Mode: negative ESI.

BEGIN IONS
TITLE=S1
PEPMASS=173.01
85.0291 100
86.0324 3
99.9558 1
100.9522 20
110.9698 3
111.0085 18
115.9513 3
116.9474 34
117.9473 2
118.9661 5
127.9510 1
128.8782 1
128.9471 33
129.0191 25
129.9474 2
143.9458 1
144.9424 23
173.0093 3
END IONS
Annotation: Low-mass fragments fit 129.0191 C5H5O4-, 111.0085 C5H3O3-, 85.0291 C4H5O2-. RT 2.6 min. CE 30.

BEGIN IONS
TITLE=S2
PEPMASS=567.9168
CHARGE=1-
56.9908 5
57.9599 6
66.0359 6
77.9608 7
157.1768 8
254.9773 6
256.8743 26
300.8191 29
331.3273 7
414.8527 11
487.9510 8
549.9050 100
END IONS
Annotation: Reads as inorganic or metal-containing ion. (p = 0.80). RT 2.6 min. CE 30.

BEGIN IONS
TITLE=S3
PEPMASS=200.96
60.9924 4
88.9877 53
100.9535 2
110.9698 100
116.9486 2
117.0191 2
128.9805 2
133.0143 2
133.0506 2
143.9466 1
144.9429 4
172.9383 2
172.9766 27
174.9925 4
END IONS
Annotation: Reads as inorganic or metal-containing ion. (p = 0.80). RT 2.6 min. CE 30.

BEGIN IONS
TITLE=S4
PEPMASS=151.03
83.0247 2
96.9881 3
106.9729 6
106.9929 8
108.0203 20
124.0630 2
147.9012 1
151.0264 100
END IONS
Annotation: Unknown. RT 2.6 min. CE 30.

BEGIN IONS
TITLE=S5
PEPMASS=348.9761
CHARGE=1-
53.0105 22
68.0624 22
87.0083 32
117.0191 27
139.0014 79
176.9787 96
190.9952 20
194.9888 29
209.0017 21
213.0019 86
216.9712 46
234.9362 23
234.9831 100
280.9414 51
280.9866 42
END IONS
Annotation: Low-mass fragments fit 117.0191 C4H5O4-, 87.0083 C3H3O3-. RT 2.6 min. CE 30.

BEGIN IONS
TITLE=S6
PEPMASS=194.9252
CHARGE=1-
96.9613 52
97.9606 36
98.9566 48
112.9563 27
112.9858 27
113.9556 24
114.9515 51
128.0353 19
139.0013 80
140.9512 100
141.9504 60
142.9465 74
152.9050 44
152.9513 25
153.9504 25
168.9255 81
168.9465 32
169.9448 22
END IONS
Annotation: Reads as inorganic or metal-containing ion. (p = 0.65) The spectrum may be mixed. RT 2.7 min. CE 30.

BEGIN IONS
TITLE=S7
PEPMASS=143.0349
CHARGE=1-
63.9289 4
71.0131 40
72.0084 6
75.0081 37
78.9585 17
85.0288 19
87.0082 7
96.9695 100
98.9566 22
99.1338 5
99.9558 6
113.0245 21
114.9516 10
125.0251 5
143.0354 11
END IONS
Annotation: Low-mass fragments fit 113.0245 C5H5O3-, 87.0082 C3H3O3-, 75.0081 C2H3O3-. Often a marker: 113.0245 (hexuronic acid or hexose fragment); isomers are possible. RT 2.7 min. CE 30.

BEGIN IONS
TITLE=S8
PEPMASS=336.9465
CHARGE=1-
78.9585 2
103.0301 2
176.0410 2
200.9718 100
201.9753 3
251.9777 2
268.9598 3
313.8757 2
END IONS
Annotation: Reads as inorganic or metal-containing ion. (p = 0.65). RT 2.7 min. CE 30.

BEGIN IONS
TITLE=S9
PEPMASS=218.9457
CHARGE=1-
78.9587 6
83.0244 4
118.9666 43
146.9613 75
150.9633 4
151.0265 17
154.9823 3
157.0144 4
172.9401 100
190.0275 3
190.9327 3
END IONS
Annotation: Reads as inorganic or metal-containing ion. (p = 0.80). RT 2.7 min. CE 30.

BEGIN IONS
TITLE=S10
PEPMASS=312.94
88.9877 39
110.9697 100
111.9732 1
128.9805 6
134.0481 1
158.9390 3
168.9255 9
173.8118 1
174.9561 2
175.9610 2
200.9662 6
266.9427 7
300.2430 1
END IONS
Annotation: Reads as inorganic or metal-containing ion. (p = 0.80). RT 2.7 min. CE 30.

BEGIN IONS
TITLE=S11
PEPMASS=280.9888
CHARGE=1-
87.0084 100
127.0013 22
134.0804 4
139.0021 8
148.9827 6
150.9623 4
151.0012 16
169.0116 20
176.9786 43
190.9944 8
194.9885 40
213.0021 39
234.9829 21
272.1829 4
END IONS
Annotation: Not annotated. RT 2.7 min. CE 30.

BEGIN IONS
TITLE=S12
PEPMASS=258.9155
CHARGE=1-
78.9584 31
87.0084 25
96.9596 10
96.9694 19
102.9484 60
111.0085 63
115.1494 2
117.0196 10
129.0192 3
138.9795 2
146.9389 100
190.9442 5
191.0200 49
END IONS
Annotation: Reads as inorganic or metal-containing ion. (p = 0.80) The spectrum may be mixed. RT 2.7 min. CE 30.

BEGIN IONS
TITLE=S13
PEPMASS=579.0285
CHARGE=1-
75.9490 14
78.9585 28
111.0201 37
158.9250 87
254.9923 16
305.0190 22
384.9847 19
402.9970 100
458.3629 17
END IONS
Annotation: Low-mass fragments fit 111.0201 C4H3N2O2-. RT 2.8 min. CE 30.

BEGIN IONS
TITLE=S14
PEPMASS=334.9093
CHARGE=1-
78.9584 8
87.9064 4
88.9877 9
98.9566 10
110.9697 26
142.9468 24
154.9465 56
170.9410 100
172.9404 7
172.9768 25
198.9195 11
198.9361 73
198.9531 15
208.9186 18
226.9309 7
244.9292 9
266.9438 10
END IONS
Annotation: Reads as inorganic or metal-containing ion. (p = 0.80). RT 2.8 min. CE 30.

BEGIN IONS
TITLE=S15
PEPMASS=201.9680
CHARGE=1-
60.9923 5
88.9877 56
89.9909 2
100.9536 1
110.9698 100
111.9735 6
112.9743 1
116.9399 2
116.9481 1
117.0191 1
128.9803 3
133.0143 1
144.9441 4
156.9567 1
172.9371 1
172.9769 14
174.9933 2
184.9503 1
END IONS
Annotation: Reads as inorganic or metal-containing ion. (p = 0.80). RT 2.8 min. CE 30.

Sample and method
Organism or sample type: Zea mays
Acquired on: Thermo Q Exactive Orbitrap
Preparation in this study: Reversed phase LC on ACE Excel 2 C18-PFP column (100 x 2.1 mm, 2 um), Thermo Q Exactive Orbitrap, positive and negative mode.
Study design: Maize plants were grown under different temperature regimes (normal, hot day, hot day and hot night). Developing kernels were sampled at several days after pollination.
Treatment: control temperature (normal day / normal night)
Material: Maize kernel
Time: 16 days after pollination
Method: negative mode
Title: 2014 Biotron Experiment Metabolites
Repository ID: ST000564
